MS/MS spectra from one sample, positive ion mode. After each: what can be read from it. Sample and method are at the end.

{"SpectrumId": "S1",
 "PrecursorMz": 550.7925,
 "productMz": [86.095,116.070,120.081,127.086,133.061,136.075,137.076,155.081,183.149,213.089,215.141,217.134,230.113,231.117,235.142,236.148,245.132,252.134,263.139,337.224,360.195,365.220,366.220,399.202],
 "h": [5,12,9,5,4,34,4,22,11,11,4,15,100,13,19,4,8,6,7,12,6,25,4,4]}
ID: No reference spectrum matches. No formula scored well. By mass alone: 120.081 C8H10N+, 116.070 C5H10NO2+. RT 2.7 min.

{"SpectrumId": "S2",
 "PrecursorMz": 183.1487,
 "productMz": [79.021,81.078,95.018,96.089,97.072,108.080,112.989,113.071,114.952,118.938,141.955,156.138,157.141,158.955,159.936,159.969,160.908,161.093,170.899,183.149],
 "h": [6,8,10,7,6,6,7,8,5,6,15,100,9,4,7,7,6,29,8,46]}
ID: C10H19N2O+; most likely C10H18N2O as [M+H]+. No structure assigned. Confidence 0.76. RT 2.8 min.
Annotated peaks: 108.080 C7H10N+ loss of C3H9NO; 113.071 C5H9N2O+ loss of C5H10; 156.138 C9H18NO+ loss of HCN; 183.149 C10H19N2O+ precursor

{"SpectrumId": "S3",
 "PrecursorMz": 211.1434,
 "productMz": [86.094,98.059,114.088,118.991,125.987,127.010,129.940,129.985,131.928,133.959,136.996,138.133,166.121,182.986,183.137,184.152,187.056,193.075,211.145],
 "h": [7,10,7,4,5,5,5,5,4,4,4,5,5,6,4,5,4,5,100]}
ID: C11H19N2O2+; most likely C11H18N2O2 as [M+H]+. No structure assigned. RT 3.2 min.

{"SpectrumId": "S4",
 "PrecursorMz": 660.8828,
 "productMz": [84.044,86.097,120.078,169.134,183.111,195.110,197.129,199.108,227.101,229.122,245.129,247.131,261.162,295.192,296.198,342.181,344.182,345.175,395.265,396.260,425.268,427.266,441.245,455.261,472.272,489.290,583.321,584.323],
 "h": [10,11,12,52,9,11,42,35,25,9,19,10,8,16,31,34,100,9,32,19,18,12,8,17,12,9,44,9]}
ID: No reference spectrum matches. No formula scored well. By mass alone: 86.097 C5H12N+, 84.044 C4H6NO+. RT 2.9 min.

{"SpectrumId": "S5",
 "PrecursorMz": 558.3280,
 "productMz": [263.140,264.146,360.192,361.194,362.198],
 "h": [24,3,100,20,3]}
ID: [M+H]+ of C29H43N5O6; probably CC(C)C(N)C(=O)NC(C(=O)N1CCCC1C(=O)N1CCCC1C(=O)NC(Cc1ccccc1)C(=O)O)C(C)C or a near isomer. Class: Polypeptides. Confidence 0.78. RT 2.6 min.
Structure candidates for C29H43N5O6 [M+H]+, most likely first: CC(C)C(N)C(=O)NC(C(=O)N1CCCC1C(=O)N1CCCC1C(=O)NC(Cc1ccccc1)C(=O)O)C(C)C: 0.78; other: 0.22
Annotated peaks: 360.192 C19H26N3O4+

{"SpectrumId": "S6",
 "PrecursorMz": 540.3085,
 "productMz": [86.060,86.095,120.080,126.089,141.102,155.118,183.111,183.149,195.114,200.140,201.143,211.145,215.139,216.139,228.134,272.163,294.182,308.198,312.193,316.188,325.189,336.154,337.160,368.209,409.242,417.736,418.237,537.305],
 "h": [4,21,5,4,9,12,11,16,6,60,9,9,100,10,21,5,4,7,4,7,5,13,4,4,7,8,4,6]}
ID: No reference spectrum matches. No formula scored well. By mass alone: 155.118 C8H15N2O+, 86.095 C5H12N+. RT 2.6 min.

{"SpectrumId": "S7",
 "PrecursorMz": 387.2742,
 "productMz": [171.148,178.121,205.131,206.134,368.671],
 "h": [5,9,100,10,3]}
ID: Tentative composition C20H36N4NaO2+. Confidence 0.78. RT 2.8 min.
Annotated peaks: 171.148 C9H19N2O+; 205.131 C10H18N2NaO+

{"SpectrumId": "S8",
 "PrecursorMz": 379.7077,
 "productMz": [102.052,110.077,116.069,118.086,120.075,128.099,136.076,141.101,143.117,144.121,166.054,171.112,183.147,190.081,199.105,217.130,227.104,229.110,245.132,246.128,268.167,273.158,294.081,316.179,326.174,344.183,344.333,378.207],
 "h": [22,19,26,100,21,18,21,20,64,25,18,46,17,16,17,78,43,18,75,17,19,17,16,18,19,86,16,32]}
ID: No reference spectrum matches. No formula scored well. By mass alone: 118.086 C5H12NO2+, 116.069 C5H10NO2+. RT 2.7 min.

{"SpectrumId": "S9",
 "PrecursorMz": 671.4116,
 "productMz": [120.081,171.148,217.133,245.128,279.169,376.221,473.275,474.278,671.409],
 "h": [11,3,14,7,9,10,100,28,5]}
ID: [M+H]+ of C35H54N6O7; a weak lead is CC(C)CC(NC(=O)C(Cc1ccccc1)NC(=O)C1CCCN1C(=O)C1CCCN1C(=O)C(NC(=O)C(N)C(C)C)C(C)C)C(=O)O or something close to it. Class: Polypeptides. Confidence 0.58. RT 2.8 min.
Structure candidates for C35H54N6O7 [M+H]+, most likely first: CC(C)CC(NC(=O)C(Cc1ccccc1)NC(=O)C1CCCN1C(=O)C1CCCN1C(=O)C(NC(=O)C(N)C(C)C)C(C)C)C(=O)O: 0.58; CCC(C)C(NC(=O)C(Cc1ccccc1)NC(=O)C1CCCN1C(=O)C1CCCN1C(=O)C(NC(=O)C(N)C(C)C)C(C)C)C(=O)O (in silico): 0.05; other: 0.37
Annotated peaks: 120.081 C8H10N+; 217.133 C13H17N2O+; 245.128 C14H17N2O2+; 279.169 C15H23N2O3+; 376.221 C20H30N3O4+; 473.275 C25H37N4O5+; 671.409 C35H55N6O7+ precursor

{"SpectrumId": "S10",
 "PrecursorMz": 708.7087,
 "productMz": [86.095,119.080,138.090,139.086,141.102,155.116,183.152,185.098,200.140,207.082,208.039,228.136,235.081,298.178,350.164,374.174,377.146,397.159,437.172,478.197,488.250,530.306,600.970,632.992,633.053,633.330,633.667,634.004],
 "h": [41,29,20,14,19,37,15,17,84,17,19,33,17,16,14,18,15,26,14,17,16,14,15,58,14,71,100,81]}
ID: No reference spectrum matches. No formula scored well. By mass alone: 119.080 C4H11N2O2+. RT 2.9 min.

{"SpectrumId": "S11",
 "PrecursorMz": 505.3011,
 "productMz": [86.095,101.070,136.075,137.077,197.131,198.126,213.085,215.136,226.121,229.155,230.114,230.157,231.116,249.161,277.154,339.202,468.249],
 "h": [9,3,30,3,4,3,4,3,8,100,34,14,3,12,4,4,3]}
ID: C26H41N4O6+; most likely C26H40N4O6 as [M+H]+. No structure assigned. Confidence 0.88. RT 2.6 min.
Annotated peaks: 86.095 C5H12N+; 136.075 C8H10NO+; 197.131 C15H17+; 229.155 C11H21N2O3+; 249.161 C14H21N2O2+

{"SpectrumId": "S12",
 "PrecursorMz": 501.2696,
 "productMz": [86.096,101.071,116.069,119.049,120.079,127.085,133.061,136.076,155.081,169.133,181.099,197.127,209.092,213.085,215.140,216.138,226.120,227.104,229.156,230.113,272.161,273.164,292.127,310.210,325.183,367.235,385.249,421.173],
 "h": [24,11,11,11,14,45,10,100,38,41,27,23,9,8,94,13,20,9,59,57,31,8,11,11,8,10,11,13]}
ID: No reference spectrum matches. No formula scored well. By mass alone: 136.076 C8H10NO+, 116.069 C5H10NO2+, 101.071 C4H9N2O+, 86.096 C5H12N+. RT 2.6 min.

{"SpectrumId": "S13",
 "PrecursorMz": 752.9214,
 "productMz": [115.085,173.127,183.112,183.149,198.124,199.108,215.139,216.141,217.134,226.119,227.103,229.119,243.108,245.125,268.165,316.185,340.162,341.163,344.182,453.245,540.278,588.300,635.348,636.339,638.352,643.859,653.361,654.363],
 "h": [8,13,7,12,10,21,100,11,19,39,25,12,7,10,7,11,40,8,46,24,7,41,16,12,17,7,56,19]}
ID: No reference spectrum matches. No formula scored well. By mass alone: 115.085 C5H11N2O+. RT 2.7 min.

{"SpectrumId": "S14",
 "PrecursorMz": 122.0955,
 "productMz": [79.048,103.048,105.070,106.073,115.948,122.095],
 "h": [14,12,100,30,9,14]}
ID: Ion formula C8H12N+; adduct and structure open. A better scan would help confirm this. Confidence 0.92. RT 3.1 min.
Annotated peaks: 105.070 C8H9+ loss of NH3; 122.095 C8H12N+ precursor

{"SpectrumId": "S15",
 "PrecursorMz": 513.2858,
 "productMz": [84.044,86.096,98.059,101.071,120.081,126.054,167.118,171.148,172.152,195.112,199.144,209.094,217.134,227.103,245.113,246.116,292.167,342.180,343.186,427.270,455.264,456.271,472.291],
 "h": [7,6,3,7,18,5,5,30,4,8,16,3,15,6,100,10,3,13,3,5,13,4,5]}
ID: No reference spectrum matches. No formula scored well. By mass alone: 120.081 C8H10N+, 101.071 C4H9N2O+, 86.096 C5H12N+. RT 2.7 min.

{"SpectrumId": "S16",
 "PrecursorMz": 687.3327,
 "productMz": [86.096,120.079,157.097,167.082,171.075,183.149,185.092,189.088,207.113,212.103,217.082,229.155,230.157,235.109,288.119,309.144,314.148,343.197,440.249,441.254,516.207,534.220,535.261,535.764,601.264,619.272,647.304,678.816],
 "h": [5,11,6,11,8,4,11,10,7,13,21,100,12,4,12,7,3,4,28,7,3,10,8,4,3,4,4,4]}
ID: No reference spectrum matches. Tentative formulas, best first: C32H51N2O14+, score 0.09. RT 2.7 min.

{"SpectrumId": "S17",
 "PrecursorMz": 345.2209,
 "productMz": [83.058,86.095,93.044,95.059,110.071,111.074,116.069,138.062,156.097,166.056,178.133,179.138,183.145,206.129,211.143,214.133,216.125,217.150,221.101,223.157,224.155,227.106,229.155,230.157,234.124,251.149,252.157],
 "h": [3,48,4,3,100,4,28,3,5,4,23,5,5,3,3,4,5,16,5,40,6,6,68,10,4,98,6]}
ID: Reads as magnesium adduct ion (MgC13H34N2O5Na+). Confidence 0.51. RT 2.7 min.

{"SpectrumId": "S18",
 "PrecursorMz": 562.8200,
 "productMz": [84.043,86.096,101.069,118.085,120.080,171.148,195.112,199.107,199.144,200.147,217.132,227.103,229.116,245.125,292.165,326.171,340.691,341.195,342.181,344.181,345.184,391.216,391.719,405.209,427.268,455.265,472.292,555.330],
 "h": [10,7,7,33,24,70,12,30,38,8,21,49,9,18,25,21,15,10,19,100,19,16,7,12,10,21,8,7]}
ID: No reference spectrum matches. No formula scored well. By mass alone: 118.085 C5H12NO2+, 101.069 C4H9N2O+, 86.096 C5H12N+. RT 2.8 min.

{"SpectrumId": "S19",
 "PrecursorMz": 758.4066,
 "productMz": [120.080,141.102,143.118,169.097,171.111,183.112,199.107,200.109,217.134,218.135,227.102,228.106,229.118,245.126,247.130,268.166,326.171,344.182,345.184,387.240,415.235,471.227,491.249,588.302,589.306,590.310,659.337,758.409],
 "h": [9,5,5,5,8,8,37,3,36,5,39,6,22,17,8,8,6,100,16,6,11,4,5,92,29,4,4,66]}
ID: C37H56N7O10+; most likely C37H55N7O10 as [M+H]+. No structure assigned. Class: Carboxylic acids and derivatives. Confidence 0.87. RT 2.6 min.
Structure candidates for C37H55N7O10 [M+H]+, most likely first: CC(NC(=O)C(N)C(C)C)C(=O)N1CCCC1C(=O)NC(Cc1ccccc1)C(=O)N1CCCC1C(=O)NC(CCC(=O)O)C(=O)NC(C(=O)O)C(C)C (in silico): 0.22; other: 0.78
Annotated peaks: 120.080 C8H10N+; 141.102 C7H13N2O+; 143.118 C7H15N2O+; 169.097 C8H13N2O2+; 183.112 C9H15N2O2+; 199.107 C9H15N2O3+; 217.134 C13H17N2O+; 268.166 C13H22N3O3+; 758.409 C37H56N7O10+ precursor

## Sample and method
Species named by the depositors: Homo sapiens
Mass spectrometer: maXis
Setting: aerobic
Extract: SPE, 100% methanol elution
Medium: brain heart infusion broth
Material: culture supernatant
Method: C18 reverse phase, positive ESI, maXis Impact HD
Study: HMP cultures full set
